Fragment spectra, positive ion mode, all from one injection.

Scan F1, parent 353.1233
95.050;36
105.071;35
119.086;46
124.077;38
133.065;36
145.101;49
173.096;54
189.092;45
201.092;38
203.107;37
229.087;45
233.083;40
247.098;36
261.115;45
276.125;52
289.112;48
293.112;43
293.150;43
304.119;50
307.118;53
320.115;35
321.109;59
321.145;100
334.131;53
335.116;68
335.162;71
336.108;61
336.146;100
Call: Ion C17H21O8+, likely [M+H]+ of C17H20O8; structure open. Retention time: 4.6 min.

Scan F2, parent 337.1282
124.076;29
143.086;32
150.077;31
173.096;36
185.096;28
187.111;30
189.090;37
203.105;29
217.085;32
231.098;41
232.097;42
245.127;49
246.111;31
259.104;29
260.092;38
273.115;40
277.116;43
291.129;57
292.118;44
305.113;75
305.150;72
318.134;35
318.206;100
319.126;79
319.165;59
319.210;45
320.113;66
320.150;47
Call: Fragment formulas: 185.096 C13H13O+, 173.096 C12H13O+, 143.086 C11H11+. Ion formula probably C17H21O7+. Retention time: 4.5 min.

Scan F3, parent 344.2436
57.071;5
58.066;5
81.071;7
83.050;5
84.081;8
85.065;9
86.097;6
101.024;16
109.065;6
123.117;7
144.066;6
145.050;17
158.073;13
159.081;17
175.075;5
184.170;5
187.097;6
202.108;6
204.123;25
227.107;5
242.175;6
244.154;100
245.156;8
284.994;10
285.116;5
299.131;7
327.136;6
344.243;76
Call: Fragment formulas: 244.154 C12H22NO4+, 204.123 C9H18NO4+, 145.050 C6H9O4+. Ion formula probably C18H34NO5+. (p = 0.72). Retention time: 4.6 min.

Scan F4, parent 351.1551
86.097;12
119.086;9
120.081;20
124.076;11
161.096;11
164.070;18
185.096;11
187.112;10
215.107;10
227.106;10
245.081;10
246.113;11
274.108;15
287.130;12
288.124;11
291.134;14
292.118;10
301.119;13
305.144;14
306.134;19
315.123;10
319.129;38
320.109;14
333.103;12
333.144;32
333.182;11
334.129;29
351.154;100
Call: Mass differences fit NH3 to 334.129, CH4O to 319.129, CH3NO to 306.134, C2H4O2 to 291.134. Small ions: 124.076 C7H10NO+, 120.081 C8H10N+, 86.097 C5H12N+. Often a marker: 120.081 (phenylalanine immonium), 86.097 (leucine or isoleucine immonium); isomers are possible. Retention time: 4.5 min.

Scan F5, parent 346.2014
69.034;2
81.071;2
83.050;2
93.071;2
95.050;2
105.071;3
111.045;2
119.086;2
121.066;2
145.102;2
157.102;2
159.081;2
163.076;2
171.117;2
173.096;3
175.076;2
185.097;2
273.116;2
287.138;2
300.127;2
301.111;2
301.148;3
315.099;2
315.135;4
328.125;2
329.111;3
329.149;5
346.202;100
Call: Main product ions: 185.097 C13H13O+, 173.096 C12H13O+, 105.071 C8H9+. Composition C20H28NO4+; not identified further. (p = 0.93). Retention time: 4.6 min.

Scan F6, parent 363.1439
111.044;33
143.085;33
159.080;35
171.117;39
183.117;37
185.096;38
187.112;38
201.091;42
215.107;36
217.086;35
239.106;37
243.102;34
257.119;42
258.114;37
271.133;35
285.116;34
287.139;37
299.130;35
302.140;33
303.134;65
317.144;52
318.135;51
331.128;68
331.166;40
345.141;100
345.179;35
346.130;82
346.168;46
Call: Fragment formulas: 257.119 C16H17O3+, 201.091 C13H13O2+. Ion C19H23O7+, likely [M+H]+ of C19H22O7; structure open. (p = 0.98). Retention time: 4.5 min.

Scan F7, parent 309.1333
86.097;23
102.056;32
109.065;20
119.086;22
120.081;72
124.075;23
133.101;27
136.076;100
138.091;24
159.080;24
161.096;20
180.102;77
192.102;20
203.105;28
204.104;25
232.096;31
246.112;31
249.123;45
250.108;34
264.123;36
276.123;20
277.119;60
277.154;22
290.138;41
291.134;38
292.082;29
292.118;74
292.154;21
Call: Small ions: 120.081 C8H10N+, 102.056 C4H8NO2+, 86.097 C5H12N+. Often a marker: 120.081 (phenylalanine immonium), 86.097 (leucine or isoleucine immonium); isomers are possible. Retention time: 4.6 min.

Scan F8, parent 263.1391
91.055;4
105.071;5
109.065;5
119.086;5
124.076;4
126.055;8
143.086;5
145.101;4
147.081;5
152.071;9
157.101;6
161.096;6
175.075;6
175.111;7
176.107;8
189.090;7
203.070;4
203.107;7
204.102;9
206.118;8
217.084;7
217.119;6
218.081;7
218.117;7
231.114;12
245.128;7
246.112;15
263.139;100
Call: Fragments: 231.114 C13H15N2O2+, 152.071 C8H10NO2+. Ion C14H19N2O3+, likely [M+H]+ of C14H18N2O3; structure open. (p = 0.78). Retention time: 4.6 min.

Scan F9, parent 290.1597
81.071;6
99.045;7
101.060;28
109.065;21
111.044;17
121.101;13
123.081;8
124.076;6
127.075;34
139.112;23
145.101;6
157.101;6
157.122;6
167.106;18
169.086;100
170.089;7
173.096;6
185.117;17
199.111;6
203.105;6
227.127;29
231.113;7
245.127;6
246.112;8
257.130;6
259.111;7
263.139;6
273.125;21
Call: Peaks explained: 169.086 C9H13O3+, 127.075 C7H11O2+. Ion C13H24NO6+, likely [M+NH4]+ of C13H20O6; structure open. (p = 0.88). Retention time: 4.6 min.
Ranked candidates for C13H20O6 [M+NH4]+: 6,8-dioxotridecanedioic acid, O=C(O)CCCCC(=O)CC(=O)CCCCC(=O)O, p=5% | CCC1CC(=O)OC(C)CC(=O)OC(C)CC(=O)O1, p=3% | CC(C)(CC(=O)CC(=O)CC(C)(C)C(=O)O)C(=O)O (in silico), p=3% | something else, p=89%

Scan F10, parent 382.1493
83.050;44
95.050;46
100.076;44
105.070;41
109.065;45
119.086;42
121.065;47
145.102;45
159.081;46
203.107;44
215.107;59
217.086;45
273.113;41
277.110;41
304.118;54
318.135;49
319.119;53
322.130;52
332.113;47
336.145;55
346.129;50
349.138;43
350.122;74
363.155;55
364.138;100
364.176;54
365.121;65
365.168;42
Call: Composition C18H24NO8+; not identified further. A better scan would help confirm this. (p = 0.94). Retention time: 4.5 min.

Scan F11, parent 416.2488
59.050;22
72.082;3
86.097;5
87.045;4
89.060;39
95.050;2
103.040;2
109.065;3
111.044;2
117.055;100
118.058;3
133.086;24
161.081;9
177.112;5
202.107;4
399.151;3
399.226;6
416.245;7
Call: Assigned ions: 202.107 C9H16NO4+, 177.112 C8H17O4+, 161.081 C7H13O4+, 117.055 C5H9O3+, 89.060 C4H9O2+, 59.050 C3H7O+. [M+NH4]+ of C17H34O10; best candidate, uncertain: COC(=O)COCCOCCOCCOCCOCCOCCOCCO. Class: Carboxylic acids and derivatives. (p = 0.68). Retention time: 4.5 min.
Ranked candidates for C17H34O10 [M+NH4]+: COC(=O)COCCOCCOCCOCCOCCOCCOCCO, p=68% | O=C(O)CCOCCOCCOCCOCCOCCOCCOCCO, p=4% | something else, p=28%

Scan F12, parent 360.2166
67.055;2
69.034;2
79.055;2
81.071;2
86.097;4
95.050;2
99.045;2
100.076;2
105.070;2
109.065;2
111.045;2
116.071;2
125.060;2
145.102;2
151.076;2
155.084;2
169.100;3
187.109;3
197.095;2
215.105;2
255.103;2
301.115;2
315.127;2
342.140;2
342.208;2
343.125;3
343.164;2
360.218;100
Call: Ion formula probably C21H30NO4+. A better scan would help confirm this. (p = 0.77). Retention time: 4.6 min.

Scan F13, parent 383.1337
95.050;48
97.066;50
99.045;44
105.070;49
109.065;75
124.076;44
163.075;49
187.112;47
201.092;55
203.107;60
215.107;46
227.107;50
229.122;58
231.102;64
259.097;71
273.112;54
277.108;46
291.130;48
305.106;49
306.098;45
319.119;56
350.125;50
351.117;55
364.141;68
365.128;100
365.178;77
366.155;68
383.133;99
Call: Main product ions: 259.097 C15H15O4+, 231.102 C14H15O3+, 109.065 C7H9O+. Ion C18H23O9+, likely [M+H]+ of C18H22O9; structure open. (p = 0.82). Retention time: 4.6 min.

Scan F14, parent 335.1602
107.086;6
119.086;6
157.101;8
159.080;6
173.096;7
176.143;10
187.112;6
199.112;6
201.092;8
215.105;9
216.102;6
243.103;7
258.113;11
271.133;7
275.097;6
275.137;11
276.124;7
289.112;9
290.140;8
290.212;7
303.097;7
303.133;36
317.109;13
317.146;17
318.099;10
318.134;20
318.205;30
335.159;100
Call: Ion formula probably C17H23N2O5+. A better scan would help confirm this. Retention time: 4.5 min.

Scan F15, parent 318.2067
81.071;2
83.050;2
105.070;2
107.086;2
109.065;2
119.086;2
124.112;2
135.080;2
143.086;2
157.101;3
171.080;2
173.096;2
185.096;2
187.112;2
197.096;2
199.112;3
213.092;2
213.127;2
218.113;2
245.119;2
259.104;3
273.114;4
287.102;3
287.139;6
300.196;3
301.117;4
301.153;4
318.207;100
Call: Peaks explained: 300.196 C19H26NO2+, 199.112 C14H15O+, 157.101 C12H13+. Ion formula probably C19H28NO3+. (p = 0.82). Retention time: 4.6 min.

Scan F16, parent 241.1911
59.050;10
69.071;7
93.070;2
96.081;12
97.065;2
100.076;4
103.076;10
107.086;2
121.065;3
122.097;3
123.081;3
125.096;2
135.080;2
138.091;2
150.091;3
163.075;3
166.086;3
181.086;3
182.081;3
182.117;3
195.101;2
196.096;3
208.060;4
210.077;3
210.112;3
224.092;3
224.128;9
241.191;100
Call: Mass differences fit C3H9N to 182.117. Small ions: 103.076 C5H11O2+, 96.081 C6H10N+, 69.071 C5H9+. Retention time: 4.6 min.

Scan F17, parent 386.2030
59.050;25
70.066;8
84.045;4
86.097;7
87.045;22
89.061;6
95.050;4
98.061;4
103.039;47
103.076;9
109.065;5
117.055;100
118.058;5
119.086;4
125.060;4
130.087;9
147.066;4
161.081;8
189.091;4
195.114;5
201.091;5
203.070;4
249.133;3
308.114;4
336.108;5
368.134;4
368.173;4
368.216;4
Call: Fragment formulas: 117.055 C5H9O3+, 103.039 C4H7O3+, 59.050 C3H7O+. Ion C15H32NO10+, likely [M+NH4]+ of C15H28O10; structure open. (p = 0.75). Retention time: 4.6 min.
Ranked candidates for C15H28O10 [M+NH4]+: COC(=O)COCCOCCOCCOCCOCCOCC(=O)O, p=20% | something else, p=80%

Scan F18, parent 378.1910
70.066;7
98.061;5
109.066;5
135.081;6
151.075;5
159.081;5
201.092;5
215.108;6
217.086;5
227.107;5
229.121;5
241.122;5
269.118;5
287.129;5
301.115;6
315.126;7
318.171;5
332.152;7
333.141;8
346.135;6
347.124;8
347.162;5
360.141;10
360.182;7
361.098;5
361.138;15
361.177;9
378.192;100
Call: Peaks explained: 360.182 C20H26NO5+, 227.107 C15H15O2+, 215.108 C14H15O2+, 201.092 C13H13O2+, 135.081 C9H11O+, 70.066 C4H8N+. Ion formula probably C20H28NO6+. (p = 0.80). Retention time: 4.5 min.
Ranked candidates for C20H24O6 [M+NH4]+: Multigilin, C=C1C(=O)OC2C(O)C(C)C3C=CC(=O)C3(C)C(OC(=O)C(C)=CC)C12, p=10% | something else, p=90%

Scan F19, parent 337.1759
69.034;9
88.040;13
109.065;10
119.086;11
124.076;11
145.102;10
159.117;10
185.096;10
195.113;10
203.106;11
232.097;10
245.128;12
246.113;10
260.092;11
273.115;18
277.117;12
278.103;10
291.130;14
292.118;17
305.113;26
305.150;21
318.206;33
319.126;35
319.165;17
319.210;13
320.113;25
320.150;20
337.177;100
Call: Ion formula probably C17H25N2O5+. A better scan would help confirm this. (p = 0.71). Retention time: 4.5 min.

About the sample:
Listed for the study as a whole: Synechococcus, environmental samples
MS platform: Q Exactive
Material: marine DOM
Method: Neg mode, MS1
Project: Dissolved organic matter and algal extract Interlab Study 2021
Keywords: Marine water, Phytoplankton
